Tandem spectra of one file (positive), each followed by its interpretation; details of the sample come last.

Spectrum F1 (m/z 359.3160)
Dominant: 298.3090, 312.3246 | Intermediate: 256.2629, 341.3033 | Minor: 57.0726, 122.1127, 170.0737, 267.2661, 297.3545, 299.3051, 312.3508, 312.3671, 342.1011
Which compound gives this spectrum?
Composition C21H43O4+; not identified further. A better scan would help confirm this. Observed at 224 s.

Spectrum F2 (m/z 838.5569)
Dominant: 788.5405 [C42H79NO10P+], 838.5548 [C46H81NO10P+ (precursor)] | Intermediate: 184.0726 [C5H15NO4P+], 820.5450 [C46H79NO9P+] | Minor: 655.4913, 779.4785
Annotation?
A weak lead: PC 38:6;O2, C46H80NO10P, [M+H]+. Observed at 220 s.

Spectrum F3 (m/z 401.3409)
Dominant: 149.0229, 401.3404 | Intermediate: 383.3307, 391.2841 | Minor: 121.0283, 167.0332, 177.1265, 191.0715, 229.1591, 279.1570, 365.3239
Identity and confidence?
Composition C27H45O2+; not identified further. Observed at 226 s.

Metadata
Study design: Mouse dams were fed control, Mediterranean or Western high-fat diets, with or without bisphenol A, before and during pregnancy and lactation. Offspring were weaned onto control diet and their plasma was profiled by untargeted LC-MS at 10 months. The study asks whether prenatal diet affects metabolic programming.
Run type: pooled QC
Dataset: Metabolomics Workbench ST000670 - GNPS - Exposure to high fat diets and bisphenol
